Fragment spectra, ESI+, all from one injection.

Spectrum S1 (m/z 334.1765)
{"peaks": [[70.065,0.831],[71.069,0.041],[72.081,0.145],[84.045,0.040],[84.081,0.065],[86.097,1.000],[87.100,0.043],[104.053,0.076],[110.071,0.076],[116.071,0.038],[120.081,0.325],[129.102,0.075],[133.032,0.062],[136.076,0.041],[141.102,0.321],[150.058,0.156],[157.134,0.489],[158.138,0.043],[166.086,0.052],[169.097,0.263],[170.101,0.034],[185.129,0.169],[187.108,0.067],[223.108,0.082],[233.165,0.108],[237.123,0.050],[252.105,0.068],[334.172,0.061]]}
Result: Ion formula probably C17H24N3O4+. Retention 114 s.
Peaks:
  70.065: C4H8N+
  72.081: C4H10N+
  84.045: C4H6NO+
  84.081: C5H10N+
  86.097: C5H12N+
  110.071: C5H8N3+
  120.081: C8H10N+
  129.102: C6H13N2O+
  136.076: C8H10NO+
  141.102: C7H13N2O+
  157.134: C8H17N2O+
  166.086: C9H12NO2+
  169.097: C8H13N2O2+
  185.129: C9H17N2O2+
  187.108: C8H15N2O3+
  223.108: C11H15N2O3+
  233.165: C14H21N2O+
  237.123: C12H17N2O3+ (C5H7NO lost)

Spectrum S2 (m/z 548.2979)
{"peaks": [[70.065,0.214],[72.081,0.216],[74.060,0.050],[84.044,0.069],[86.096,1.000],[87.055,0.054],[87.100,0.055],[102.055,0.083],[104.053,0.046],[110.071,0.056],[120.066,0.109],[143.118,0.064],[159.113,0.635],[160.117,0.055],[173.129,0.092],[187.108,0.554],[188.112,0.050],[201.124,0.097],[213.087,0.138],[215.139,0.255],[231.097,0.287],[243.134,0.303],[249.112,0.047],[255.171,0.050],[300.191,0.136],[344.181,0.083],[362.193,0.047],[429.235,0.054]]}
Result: Ion formula probably C26H47NO9P+. The call may need more than this one scan. Retention 114 s.

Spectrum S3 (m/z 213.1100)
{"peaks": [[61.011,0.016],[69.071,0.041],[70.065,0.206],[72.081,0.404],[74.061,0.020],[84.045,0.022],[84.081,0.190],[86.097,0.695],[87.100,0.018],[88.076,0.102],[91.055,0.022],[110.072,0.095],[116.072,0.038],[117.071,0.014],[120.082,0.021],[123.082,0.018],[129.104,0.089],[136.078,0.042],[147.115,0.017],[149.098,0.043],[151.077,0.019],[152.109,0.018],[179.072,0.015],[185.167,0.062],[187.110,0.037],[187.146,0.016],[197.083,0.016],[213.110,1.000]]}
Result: Low-mass fragments fit 88.076 C4H10NO+, 84.081 C5H10N+, 72.081 C4H10N+, 70.065 C4H8N+, 69.071 C5H9+. Possible markers: 84.081 (lysine or pipecolate immonium), 70.065 (proline immonium). Formula: undetermined. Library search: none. Retention 116 s.

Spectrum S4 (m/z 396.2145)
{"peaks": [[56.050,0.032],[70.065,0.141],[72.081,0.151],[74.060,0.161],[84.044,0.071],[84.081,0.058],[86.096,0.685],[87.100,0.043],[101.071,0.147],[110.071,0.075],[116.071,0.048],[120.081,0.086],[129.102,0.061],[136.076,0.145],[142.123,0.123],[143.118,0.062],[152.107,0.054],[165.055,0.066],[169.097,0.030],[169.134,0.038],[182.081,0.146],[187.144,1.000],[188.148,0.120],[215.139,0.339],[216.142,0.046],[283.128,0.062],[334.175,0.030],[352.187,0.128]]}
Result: Likely formula C19H29N3O6 ([M+H]+, ion C19H30N3O6+). Retention 116 s.
Possible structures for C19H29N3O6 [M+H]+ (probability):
  Thr-Leu-Tyr, CC(C)CC(NC(=O)C(N)C(C)O)C(=O)NC(Cc1ccc(O)cc1)C(=O)O 0.27
  Thr-Ile-Tyr, CCC(C)C(NC(=O)C(N)C(C)O)C(=O)NC(Cc1ccc(O)cc1)C(=O)O 0.11
  other 0.62
Peaks:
  70.065: C4H8N+
  72.081: C4H10N+
  74.060: C3H8NO+
  84.044: C4H6NO+
  84.081: C5H10N+
  86.096: C5H12N+
  101.071: C4H9N2O+
  110.071: C5H8N3+
  116.071: C5H10NO2+
  120.081: C8H10N+
  129.102: C6H13N2O+
  136.076: C8H10NO+
  142.123: C8H16NO+
  143.118: C7H15N2O+
  152.107: C9H14NO+
  165.055: C9H9O3+
  182.081: C9H12NO3+
  187.144: C9H19N2O2+
  215.139: C10H19N2O3+
  283.128: C13H19N2O5+
  352.187: C17H26N3O5+ (C2H4O lost)

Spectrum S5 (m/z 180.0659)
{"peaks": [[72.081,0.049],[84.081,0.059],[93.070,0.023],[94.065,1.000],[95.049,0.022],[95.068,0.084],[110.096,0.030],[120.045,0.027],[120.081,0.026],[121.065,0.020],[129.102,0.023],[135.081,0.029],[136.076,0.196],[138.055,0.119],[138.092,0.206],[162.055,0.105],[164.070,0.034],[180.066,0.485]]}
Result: Likely 4-Acetamidobenzoic acid, CC(=O)Nc1ccc(C(=O)O)cc1 (C9H9NO3, [M+H]+). Class: Benzene and substituted derivatives. Retention 117 s.
Possible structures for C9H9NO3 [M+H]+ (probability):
  4-Acetamidobenzoic acid, CC(=O)Nc1ccc(C(=O)O)cc1 0.89
  other 0.11
Peaks:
  94.065: C6H8N+ (C3H2O3 lost)
  136.076: C8H10NO+ (CO2 lost)
  138.055: C7H8NO2+ (C2H2O lost)
  162.055: C9H8NO2+ (H2O lost)
  180.066: C9H10NO3+ precursor

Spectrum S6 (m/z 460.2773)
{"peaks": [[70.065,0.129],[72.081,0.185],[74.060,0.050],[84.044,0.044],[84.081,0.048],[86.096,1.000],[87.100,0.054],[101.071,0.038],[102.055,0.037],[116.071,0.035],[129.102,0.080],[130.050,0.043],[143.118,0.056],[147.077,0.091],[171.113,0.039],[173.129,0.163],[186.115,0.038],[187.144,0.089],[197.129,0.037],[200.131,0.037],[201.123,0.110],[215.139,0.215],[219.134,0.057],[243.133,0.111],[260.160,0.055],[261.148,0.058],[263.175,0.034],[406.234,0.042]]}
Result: Likely formula C20H37N5O7 ([M+H]+, ion C20H38N5O7+). This scan alone may not settle the call. Retention 117 s.
Peaks:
  70.065: C4H8N+
  72.081: C4H10N+
  74.060: C3H8NO+
  84.044: C4H6NO+
  84.081: C5H10N+
  86.096: C5H12N+
  129.102: C6H13N2O+
  130.050: C5H8NO3+
  143.118: C7H15N2O+
  147.077: C5H11N2O3+
  173.129: C8H17N2O2+
  187.144: C9H19N2O2+
  201.123: C9H17N2O3+
  215.139: C10H19N2O3+
  219.134: C9H19N2O4+
  243.133: C11H19N2O4+
  260.160: C11H22N3O4+

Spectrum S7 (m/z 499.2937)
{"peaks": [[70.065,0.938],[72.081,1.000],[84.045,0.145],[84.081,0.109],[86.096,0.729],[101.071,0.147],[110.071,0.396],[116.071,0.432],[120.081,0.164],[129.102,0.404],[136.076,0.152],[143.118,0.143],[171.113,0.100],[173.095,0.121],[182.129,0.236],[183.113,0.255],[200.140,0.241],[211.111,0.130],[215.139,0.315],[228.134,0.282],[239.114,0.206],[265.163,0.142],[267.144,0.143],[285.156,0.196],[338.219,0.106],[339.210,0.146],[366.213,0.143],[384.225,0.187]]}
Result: Low-mass fragments fit 120.081 C8H10N+, 116.071 C5H10NO2+, 101.071 C4H9N2O+, 86.096 C5H12N+, 84.081 C5H10N+, 84.045 C4H6NO+, 72.081 C4H10N+, 70.065 C4H8N+. Possible markers: 120.081 (phenylalanine immonium), 86.096 (leucine or isoleucine immonium), 70.065 (proline immonium). Formula: undetermined. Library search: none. Retention 119 s.

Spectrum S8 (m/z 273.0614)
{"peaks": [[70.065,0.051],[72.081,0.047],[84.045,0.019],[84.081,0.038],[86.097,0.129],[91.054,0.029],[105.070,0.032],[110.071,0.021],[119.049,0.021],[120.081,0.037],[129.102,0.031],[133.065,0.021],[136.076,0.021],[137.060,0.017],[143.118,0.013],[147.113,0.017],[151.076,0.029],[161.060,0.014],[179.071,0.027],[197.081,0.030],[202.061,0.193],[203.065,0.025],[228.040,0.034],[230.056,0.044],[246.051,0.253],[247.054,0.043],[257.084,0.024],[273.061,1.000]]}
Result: Likely metal adduct ion. Retention 120 s.

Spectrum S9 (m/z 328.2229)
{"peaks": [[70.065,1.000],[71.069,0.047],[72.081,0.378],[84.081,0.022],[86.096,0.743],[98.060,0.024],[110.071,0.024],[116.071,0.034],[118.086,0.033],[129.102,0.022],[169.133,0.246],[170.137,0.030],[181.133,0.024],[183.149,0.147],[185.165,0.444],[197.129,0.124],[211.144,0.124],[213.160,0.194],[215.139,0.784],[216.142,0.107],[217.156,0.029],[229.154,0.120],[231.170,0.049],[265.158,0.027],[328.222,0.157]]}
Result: [M+H]+ of C16H29N3O4; a weak lead is CCC(C)C(NC(=O)C1CCCN1C(=O)C(N)C(C)C)C(=O)O or something close to it. Retention 121 s.
Possible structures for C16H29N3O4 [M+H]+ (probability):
  Ile-Pro-Val, CCC(C)C(N)C(=O)N1CCCC1C(=O)NC(C(=O)O)C(C)C 0.28
  Leu-Pro-Val, CC(C)CC(N)C(=O)N1CCCC1C(=O)NC(C(=O)O)C(C)C 0.10
  CCC(C)C(NC(=O)C1CCCN1C(=O)C(N)C(C)C)C(=O)O 0.03
  other 0.59
Peaks:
  70.065: C4H8N+
  72.081: C4H10N+
  86.096: C5H12N+
  169.133: C9H17N2O+
  183.149: C10H19N2O+
  185.165: C10H21N2O+
  197.129: C10H17N2O2+
  211.144: C11H19N2O2+
  213.160: C11H21N2O2+
  215.139: C10H19N2O3+
  229.154: C11H21N2O3+ (C5H9NO lost)
  231.170: C11H23N2O3+ (C5H7NO lost)
  328.222: C16H30N3O4+ precursor

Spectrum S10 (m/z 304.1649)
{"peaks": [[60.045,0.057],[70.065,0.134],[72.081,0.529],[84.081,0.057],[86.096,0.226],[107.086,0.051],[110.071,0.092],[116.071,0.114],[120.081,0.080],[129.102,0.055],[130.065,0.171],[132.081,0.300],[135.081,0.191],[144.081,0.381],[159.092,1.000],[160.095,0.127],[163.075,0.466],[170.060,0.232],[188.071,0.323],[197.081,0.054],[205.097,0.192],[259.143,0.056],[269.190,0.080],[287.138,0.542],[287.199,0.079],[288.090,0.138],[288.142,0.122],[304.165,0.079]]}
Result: [M+H]+ of C16H21N3O3; probably Val-trp, CC(C)C(N)C(=O)NC(Cc1c[nH]c2ccccc12)C(=O)O or a near isomer. Class: Carboxylic acids and derivatives. Retention 121 s.
Possible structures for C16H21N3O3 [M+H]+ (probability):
  Val-trp, CC(C)C(N)C(=O)NC(Cc1c[nH]c2ccccc12)C(=O)O 0.72
  tryptophylvaline, CC(C)C(NC(=O)C(N)Cc1c[nH]c2ccccc12)C(=O)O 0.04
  2-(2-aminopentanoylamino)-3-(1H-indol-3-yl)propanoic acid, CCCC(N)C(=O)NC(Cc1c[nH]c2ccccc12)C(=O)O 0.03
  other 0.21
Peaks:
  60.045: C2H6NO+
  70.065: C4H8N+
  72.081: C4H10N+
  84.081: C5H10N+
  86.096: C5H12N+
  107.086: C8H11+
  110.071: C5H8N3+
  116.071: C5H10NO2+
  120.081: C8H10N+
  129.102: C6H13N2O+
  130.065: C9H8N+
  132.081: C9H10N+
  135.081: C9H11O+
  144.081: C10H10N+
  159.092: C10H11N2+
  163.075: C10H11O2+
  170.060: C11H8NO+
  188.071: C11H10NO2+
  205.097: C11H13N2O2+ (C5H9NO lost)
  259.143: C15H19N2O2+ (CH3NO lost)
  287.138: C16H19N2O3+ (NH3 lost)
  304.165: C16H22N3O3+ precursor

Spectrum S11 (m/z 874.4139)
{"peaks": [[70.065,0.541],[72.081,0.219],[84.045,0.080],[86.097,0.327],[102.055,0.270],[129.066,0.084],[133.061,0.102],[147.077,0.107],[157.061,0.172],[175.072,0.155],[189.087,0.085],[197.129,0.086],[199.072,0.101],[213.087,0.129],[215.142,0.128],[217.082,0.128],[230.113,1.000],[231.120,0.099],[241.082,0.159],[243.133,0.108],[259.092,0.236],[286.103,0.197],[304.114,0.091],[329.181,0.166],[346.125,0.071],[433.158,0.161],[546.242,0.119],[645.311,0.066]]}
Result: Likely formula C36H59N9O16 ([M+H]+, ion C36H60N9O16+). Retention 122 s.
Peaks:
  70.065: C4H8N+
  72.081: C4H10N+
  84.045: C4H6NO+
  86.097: C5H12N+
  102.055: C4H8NO2+
  129.066: C5H9N2O2+
  133.061: C4H9N2O3+
  147.077: C5H11N2O3+
  157.061: C6H9N2O3+
  175.072: C6H11N2O4+
  189.087: C7H13N2O4+
  197.129: C10H17N2O2+
  213.087: C9H13N2O4+
  215.142: C15H19O+
  217.082: C8H13N2O5+
  230.113: C9H16N3O4+
  231.120: C7H15N6O3+
  241.082: C10H13N2O5+
  243.133: C11H19N2O4+
  259.092: C10H15N2O6+
  286.103: C11H16N3O6+

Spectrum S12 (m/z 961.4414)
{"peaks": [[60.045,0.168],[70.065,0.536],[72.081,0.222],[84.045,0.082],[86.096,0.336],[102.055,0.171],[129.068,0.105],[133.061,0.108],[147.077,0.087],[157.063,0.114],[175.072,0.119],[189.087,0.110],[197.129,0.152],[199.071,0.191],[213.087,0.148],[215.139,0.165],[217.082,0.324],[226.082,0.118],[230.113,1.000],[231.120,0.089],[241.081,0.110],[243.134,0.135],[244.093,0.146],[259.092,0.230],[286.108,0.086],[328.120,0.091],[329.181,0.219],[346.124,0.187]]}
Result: [M+H]+ of C39H64N10O18; a weak lead is CCC(C)C(NC(=O)C(CCC(=O)O)NC(=O)C(CCC(=O)O)NC(=O)C(CO)NC(=O)C(CO)NC(=O)C(N)CO)C(=O)NC(C(=O)N1CCCC1C(=O)NC(CC(N)=O)C(=O)O)C(C)C or something close to it. Retention 122 s.
Possible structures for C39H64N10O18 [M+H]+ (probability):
  CCC(C)C(NC(=O)C(CCC(=O)O)NC(=O)C(CCC(=O)O)NC(=O)C(CO)NC(=O)C(CO)NC(=O)C(N)CO)C(=O)NC(C(=O)N1CCCC1C(=O)NC(CC(N)=O)C(=O)O)C(C)C 0.12
  CC(C)CC(NC(=O)C(CCC(=O)O)NC(=O)C(CCC(=O)O)NC(=O)C(CO)NC(=O)C(CO)NC(=O)C(N)CO)C(=O)NC(C(=O)N1CCCC1C(=O)NC(CC(N)=O)C(=O)O)C(C)C (in silico) 0.03
  other 0.85
Peaks:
  60.045: C2H6NO+
  70.065: C4H8N+
  72.081: C4H10N+
  84.045: C4H6NO+
  86.096: C5H12N+
  102.055: C4H8NO2+
  133.061: C4H9N2O3+
  147.077: C5H11N2O3+
  157.063: C9H7N3+•
  189.087: C7H13N2O4+
  197.129: C10H17N2O2+
  199.071: C8H11N2O4+
  215.139: C10H19N2O3+
  217.082: C8H13N2O5+
  230.113: C9H16N3O4+
  231.120: C7H15N6O3+
  241.081: C10H13N2O5+
  243.134: C11H19N2O4+
  259.092: C10H15N2O6+

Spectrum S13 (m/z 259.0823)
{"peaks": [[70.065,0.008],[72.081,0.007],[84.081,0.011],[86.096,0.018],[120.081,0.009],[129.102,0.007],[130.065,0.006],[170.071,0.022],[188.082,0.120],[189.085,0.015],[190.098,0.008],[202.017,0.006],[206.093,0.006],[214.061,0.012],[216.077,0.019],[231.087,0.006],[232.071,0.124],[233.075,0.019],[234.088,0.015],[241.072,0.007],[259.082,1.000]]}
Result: Likely formula C12H10N4O3 ([M+H]+, ion C12H11N4O3+). Retention 122 s.
Possible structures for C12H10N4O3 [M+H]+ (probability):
  11-hydroxylumichrome, Cc1cc2nc3[nH]c(=O)[nH]c(=O)c3nc2cc1CO 0.17
  8-methoxy-7-methyl-1H-benzo[g]pteridine-2,4-dione, COc1cc2nc3[nH]c(=O)[nH]c(=O)c3nc2cc1C 0.04
  8-(hydroxymethyl)-7-methyl-1H-benzo[g]pteridine-2,4-dione, Cc1cc2nc3c(=O)[nH]c(=O)nc-3[nH]c2cc1CO (in silico) 0.03
  other 0.76
Peaks:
  130.065: C9H8N+
  170.071: C10H8N3+ (C2H3NO3 lost)
  188.082: C10H10N3O+ (C2HNO2 lost)
  214.061: C11H8N3O2+ (CH3NO lost)
  216.077: C11H10N3O2+ (HNCO lost)
  231.087: C11H11N4O2+ (CO lost)
  232.071: C11H10N3O3+ (HCN lost)
  241.072: C12H9N4O2+ (H2O lost)
  259.082: C12H11N4O3+ precursor

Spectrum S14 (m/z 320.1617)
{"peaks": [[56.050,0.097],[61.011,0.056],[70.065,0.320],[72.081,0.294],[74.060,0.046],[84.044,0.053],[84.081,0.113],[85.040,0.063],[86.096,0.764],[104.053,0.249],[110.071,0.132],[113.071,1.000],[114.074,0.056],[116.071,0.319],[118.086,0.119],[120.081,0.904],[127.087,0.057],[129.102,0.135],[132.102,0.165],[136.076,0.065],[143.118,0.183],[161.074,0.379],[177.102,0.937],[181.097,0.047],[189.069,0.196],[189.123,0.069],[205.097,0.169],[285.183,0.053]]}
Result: Likely formula C13H25N3O4S ([M+H]+, ion C13H26N3O4S+). Retention 122 s.
Peaks:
  56.050: C3H6N+
  61.011: C2H5S+
  70.065: C4H8N+
  72.081: C4H10N+
  74.060: C3H8NO+
  84.044: C4H6NO+
  84.081: C5H10N+
  85.040: C3H5N2O+
  86.096: C5H12N+
  104.053: C4H10NS+
  110.071: C5H8N3+
  113.071: C5H9N2O+
  116.071: C5H10NO2+
  118.086: C5H12NO2+
  120.081: C8H10N+
  127.087: C6H11N2O+
  129.102: C6H13N2O+
  132.102: C6H14NO2+
  136.076: C8H10NO+
  143.118: C7H15N2O+
  161.074: C6H13N2OS+
  177.102: C10H13N2O+
  181.097: C9H13N2O2+
  189.069: C7H13N2O2S+
  189.123: C8H17N2O3+
  205.097: C11H13N2O2+

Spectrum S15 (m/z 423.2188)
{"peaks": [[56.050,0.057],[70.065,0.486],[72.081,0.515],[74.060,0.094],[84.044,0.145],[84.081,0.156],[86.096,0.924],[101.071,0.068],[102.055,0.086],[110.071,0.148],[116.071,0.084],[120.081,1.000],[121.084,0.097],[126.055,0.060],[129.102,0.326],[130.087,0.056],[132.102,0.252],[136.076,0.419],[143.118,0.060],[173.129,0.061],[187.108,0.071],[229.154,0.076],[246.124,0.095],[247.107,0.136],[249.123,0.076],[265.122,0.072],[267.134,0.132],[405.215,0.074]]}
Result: Low-mass fragments fit 143.118 C7H15N2O+, 136.076 C8H10NO+, 130.087 C6H12NO2+, 120.081 C8H10N+, 116.071 C5H10NO2+, 102.055 C4H8NO2+, 101.071 C4H9N2O+, 86.096 C5H12N+, 84.081 C5H10N+, 84.044 C4H6NO+, 74.060 C3H8NO+, 72.081 C4H10N+, 70.065 C4H8N+, 56.050 C3H6N+. Possible markers: 136.076 (tyrosine immonium), 120.081 (phenylalanine immonium), 86.096 (leucine or isoleucine immonium). Formula: undetermined. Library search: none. Retention 123 s.

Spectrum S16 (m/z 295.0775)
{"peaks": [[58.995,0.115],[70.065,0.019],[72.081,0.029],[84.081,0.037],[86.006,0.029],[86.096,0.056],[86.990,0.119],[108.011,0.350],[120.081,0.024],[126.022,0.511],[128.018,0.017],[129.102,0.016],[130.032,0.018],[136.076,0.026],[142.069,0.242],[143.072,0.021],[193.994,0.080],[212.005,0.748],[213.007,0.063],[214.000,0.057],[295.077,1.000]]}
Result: Likely formula C10H18N2O4S2 ([M+H]+, ion C10H19N2O4S2+). Retention 123 s.
Possible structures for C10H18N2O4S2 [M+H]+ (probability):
  CCC(C)C1=NC(C(=O)NCCS(=O)(=O)O)CS1 0.48
  other 0.52
Peaks:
  58.995: C2H3S+
  84.081: C5H10N+
  86.096: C5H12N+
  86.990: C3H3OS+
  108.011: C2H6NO2S+
  126.022: C2H8NO3S+
  142.069: C7H12NS+
  193.994: C5H8NO3S2+
  212.005: C5H10NO4S2+ (C5H9N lost)
  214.000: C8H8NO2S2+ (C2H11NO2 lost)
  295.077: C10H19N2O4S2+ precursor

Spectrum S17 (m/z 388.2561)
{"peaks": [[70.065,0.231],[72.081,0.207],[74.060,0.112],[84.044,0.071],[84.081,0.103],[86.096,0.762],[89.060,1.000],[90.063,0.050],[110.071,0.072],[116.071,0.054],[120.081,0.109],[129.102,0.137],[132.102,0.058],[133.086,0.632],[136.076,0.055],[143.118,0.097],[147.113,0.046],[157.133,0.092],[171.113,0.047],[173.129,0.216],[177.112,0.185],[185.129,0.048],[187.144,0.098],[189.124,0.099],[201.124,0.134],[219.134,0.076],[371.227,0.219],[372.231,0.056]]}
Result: Low-mass fragments fit 120.081 C8H10N+, 116.071 C5H10NO2+, 89.060 C4H9O2+, 86.096 C5H12N+, 84.081 C5H10N+, 84.044 C4H6NO+, 74.060 C3H8NO+, 72.081 C4H10N+, 70.065 C4H8N+. Possible markers: 89.060 (polyethylene glycol unit), 86.096 (leucine or isoleucine immonium), 70.065 (proline immonium). Formula: undetermined. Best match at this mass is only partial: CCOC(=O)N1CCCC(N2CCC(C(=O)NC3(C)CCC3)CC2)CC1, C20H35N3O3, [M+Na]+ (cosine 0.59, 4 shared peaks). Retention 123 s.

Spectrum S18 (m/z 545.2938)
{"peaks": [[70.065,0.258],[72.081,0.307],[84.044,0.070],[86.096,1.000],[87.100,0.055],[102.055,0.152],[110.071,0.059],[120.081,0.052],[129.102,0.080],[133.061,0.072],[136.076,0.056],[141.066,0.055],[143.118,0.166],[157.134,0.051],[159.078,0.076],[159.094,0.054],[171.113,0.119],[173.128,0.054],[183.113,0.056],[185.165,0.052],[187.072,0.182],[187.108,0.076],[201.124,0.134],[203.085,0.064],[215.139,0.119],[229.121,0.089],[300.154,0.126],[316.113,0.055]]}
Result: Low-mass fragments fit 141.066 C6H9N2O2+, 120.081 C8H10N+, 102.055 C4H8NO2+, 86.096 C5H12N+, 84.044 C4H6NO+, 72.081 C4H10N+, 70.065 C4H8N+. Possible markers: 86.096 (leucine or isoleucine immonium), 70.065 (proline immonium). Formula: undetermined. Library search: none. Retention 125 s.

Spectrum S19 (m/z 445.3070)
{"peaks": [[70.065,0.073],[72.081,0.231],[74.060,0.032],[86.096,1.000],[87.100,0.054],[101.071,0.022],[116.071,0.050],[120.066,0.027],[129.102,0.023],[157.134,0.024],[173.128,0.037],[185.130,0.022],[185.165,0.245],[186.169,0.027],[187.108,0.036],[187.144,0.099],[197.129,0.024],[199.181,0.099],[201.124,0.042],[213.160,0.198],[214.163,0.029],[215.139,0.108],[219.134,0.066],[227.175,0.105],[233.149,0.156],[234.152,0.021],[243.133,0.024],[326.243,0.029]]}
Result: Low-mass fragments fit 116.071 C5H10NO2+, 86.096 C5H12N+, 72.081 C4H10N+, 70.065 C4H8N+. Possible markers: 86.096 (leucine or isoleucine immonium). Candidate ion formulas, none certain: C26H41N2O4+ (91% of fragment height). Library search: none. Retention 125 s.

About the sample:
Species: Mus musculus
Acquired on: Q-Exactive
Preparation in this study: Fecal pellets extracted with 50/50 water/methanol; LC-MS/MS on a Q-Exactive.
Setting: On counter
Medium: high-fat diet
Treatment: room air control
Extract: 50/50 water/methanol
Material: feces
Cage: 8
Latitude and longitude as deposited: 32.84 N, 117.26 W
Genotype: LDLR knockout
Dose: 6 weeks
Time: collection 2
Study: Mouse Fecal Metabolites
